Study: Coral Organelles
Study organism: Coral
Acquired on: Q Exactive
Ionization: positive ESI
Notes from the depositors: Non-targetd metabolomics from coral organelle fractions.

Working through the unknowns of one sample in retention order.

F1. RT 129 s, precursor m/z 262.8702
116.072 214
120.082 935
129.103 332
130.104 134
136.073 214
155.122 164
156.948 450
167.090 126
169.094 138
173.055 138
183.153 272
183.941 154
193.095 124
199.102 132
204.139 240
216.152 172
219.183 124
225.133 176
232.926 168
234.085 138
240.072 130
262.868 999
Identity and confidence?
Unassigned.

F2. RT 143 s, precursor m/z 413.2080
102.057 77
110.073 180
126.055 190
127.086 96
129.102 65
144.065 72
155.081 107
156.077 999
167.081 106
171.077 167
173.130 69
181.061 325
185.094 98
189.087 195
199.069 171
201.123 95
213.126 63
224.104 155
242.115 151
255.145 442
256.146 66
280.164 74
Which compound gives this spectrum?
Low-mass fragments fit 167.081 C8H11N2O2+, 156.077 C6H10N3O2+, 144.065 C6H10NO3+, 129.102 C6H13N2O+.

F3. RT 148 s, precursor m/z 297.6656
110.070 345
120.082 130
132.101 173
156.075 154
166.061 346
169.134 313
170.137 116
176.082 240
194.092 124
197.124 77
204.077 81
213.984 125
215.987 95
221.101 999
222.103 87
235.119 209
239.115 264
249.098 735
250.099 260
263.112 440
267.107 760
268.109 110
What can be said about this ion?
Unassigned.

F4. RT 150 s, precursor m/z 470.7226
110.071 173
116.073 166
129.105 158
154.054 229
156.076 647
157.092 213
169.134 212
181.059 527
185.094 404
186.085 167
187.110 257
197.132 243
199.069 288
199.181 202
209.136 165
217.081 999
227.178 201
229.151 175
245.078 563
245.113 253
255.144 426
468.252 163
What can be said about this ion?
Low-mass fragments fit 169.134 C9H17N2O+, 110.071 C5H8N3+. Commonly read as 110.071 (histidine immonium), though other structures fit.

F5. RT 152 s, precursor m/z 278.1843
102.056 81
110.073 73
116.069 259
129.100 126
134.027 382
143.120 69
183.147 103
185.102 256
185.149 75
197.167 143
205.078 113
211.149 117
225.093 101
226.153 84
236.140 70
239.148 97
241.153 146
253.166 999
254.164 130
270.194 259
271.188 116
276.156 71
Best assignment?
Low-mass fragments fit 102.056 C4H8NO2+.

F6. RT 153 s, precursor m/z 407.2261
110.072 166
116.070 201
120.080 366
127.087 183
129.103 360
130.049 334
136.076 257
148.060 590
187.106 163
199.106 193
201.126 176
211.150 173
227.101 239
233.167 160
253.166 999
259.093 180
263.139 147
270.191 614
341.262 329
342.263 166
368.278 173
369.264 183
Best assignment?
Low-mass fragments fit 136.076 C8H10NO+, 129.103 C6H13N2O+, 116.070 C5H10NO2+. Commonly read as 136.076 (tyrosine immonium), though other structures fit.

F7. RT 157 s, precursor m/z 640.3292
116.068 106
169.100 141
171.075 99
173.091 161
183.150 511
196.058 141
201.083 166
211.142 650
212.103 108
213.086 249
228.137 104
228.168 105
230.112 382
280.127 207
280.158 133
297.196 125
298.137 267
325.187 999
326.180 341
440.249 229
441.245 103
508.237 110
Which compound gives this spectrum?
Likely formula C28H45N7O10 ([M+H]+, ion C28H46N7O10+). Class: Polypeptides. A better scan would help confirm this.
Peak formulas, by exact mass: 183.150 = C10H19N2O+; 211.142 = C9H17N5O+•; 212.103 = C9H14N3O3+; 213.086 = C7H11N5O3+•; 230.112 = C7H14N6O3+•; 280.158 = C18H20N2O+•; 297.196 = C19H25N2O+; 298.137 = C8H20N5O7+; 326.180 = C13H28NO8+; 508.237 = C18H34N7O10+

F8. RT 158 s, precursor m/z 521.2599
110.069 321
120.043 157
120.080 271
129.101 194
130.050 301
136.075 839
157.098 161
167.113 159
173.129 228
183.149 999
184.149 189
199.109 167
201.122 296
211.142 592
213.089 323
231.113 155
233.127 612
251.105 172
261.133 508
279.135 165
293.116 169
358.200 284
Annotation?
Possibly a dimer of the ion at 261.133. Low-mass fragments fit 173.129 C8H17N2O2+, 130.050 C5H8NO3+, 120.080 C8H10N+. Commonly read as 120.080 (phenylalanine immonium), though other structures fit.

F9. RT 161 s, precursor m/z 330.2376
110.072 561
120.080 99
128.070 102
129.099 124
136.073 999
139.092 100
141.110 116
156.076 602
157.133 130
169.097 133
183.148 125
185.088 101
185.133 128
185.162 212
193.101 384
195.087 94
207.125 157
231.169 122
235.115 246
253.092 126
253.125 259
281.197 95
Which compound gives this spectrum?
Low-mass fragments fit 156.076 C6H10N3O2+, 120.080 C8H10N+.

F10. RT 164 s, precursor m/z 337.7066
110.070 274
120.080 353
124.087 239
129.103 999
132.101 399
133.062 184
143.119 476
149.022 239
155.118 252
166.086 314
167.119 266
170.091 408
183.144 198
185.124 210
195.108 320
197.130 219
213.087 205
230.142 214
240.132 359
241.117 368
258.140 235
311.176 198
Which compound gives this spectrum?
Low-mass fragments fit 124.087 C6H10N3+.

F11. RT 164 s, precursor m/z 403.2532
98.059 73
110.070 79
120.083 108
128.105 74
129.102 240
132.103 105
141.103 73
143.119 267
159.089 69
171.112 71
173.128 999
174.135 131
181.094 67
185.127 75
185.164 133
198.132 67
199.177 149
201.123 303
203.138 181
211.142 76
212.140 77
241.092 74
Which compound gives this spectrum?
Low-mass fragments fit 174.135 C6H16N5O+, 173.128 C8H17N2O2+, 132.103 C6H14NO2+, 129.102 C6H13N2O+.

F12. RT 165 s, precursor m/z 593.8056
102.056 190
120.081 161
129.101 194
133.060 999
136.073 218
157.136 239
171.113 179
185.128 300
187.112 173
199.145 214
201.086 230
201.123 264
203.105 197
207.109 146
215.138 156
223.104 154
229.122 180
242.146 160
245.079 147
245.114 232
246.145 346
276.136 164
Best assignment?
Low-mass fragments fit 171.113 C8H15N2O2+, 120.081 C8H10N+. Commonly read as 120.081 (phenylalanine immonium), though other structures fit.

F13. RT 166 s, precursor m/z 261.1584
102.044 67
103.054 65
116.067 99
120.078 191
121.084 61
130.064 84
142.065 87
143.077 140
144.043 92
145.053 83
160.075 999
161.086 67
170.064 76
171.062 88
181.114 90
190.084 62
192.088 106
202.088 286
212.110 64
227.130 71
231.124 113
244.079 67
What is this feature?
Low-mass fragments fit 142.065 C10H8N+, 103.054 C8H7+.

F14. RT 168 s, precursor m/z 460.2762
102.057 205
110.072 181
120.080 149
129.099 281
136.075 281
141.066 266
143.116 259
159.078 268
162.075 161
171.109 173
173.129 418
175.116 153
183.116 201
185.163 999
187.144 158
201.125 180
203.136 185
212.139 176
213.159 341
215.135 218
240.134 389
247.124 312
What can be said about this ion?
Low-mass fragments fit 173.129 C8H17N2O2+, 141.066 C6H9N2O2+.

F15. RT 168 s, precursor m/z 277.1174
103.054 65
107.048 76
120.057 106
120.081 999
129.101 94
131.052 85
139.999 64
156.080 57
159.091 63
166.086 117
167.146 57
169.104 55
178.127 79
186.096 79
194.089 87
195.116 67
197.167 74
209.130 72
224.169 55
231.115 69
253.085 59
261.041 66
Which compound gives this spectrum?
Ranked ion formulas (unconfirmed): C14H17N2O4+, score 0.33. Low-mass fragments fit 120.081 C8H10N+, 103.054 C8H7+. Commonly read as 120.081 (phenylalanine immonium), though other structures fit.

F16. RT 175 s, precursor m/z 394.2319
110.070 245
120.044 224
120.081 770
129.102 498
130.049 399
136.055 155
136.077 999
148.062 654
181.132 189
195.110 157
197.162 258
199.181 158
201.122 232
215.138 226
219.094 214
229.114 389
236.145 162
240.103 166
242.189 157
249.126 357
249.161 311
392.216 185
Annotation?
Low-mass fragments fit 130.049 C5H8NO3+, 129.102 C6H13N2O+, 120.081 C8H10N+. Commonly read as 120.081 (phenylalanine immonium), though other structures fit.

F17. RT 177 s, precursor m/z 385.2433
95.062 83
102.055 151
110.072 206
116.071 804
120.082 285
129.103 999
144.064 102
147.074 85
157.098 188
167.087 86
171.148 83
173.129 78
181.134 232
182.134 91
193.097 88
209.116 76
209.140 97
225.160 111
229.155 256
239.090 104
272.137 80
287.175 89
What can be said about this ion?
Low-mass fragments fit 173.129 C8H17N2O2+, 129.103 C6H13N2O+, 116.071 C5H10NO2+, 102.055 C4H8NO2+.

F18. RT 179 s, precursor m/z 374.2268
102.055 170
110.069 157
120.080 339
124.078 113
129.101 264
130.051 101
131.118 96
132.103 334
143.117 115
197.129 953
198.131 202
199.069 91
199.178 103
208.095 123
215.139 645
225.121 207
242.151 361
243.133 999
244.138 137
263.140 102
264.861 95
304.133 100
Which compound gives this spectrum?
Low-mass fragments fit 131.118 C6H15N2O+, 102.055 C4H8NO2+.

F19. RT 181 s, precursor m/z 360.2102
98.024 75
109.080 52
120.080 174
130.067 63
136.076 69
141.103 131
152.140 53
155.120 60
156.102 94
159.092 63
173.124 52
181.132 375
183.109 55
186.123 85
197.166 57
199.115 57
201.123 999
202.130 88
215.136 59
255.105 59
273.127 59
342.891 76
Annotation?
Low-mass fragments fit 159.092 C10H11N2+, 156.102 C8H14NO2+, 136.076 C8H10NO+, 120.080 C8H10N+, 98.024 C4H4NO2+. Commonly read as 120.080 (phenylalanine immonium), though other structures fit.

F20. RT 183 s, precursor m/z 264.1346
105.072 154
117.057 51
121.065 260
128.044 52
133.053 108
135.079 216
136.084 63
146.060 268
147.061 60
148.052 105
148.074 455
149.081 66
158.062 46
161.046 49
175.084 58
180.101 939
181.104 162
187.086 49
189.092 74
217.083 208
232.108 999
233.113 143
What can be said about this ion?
Mass differences fit CH4O to 232.108. Low-mass fragments fit 121.065 C8H9O+.

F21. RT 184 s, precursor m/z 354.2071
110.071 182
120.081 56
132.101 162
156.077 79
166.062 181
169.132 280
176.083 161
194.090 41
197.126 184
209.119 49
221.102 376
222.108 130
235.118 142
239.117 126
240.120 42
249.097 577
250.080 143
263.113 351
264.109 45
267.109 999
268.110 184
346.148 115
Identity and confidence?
Low-mass fragments fit 120.081 C8H10N+, 110.071 C5H8N3+. Commonly read as 110.071 (histidine immonium), though other structures fit.

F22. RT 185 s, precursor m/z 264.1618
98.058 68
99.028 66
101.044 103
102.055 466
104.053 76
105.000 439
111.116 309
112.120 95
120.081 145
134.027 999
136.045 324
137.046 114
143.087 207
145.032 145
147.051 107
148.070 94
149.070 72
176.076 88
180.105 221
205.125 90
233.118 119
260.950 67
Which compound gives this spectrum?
Low-mass fragments fit 102.055 C4H8NO2+.
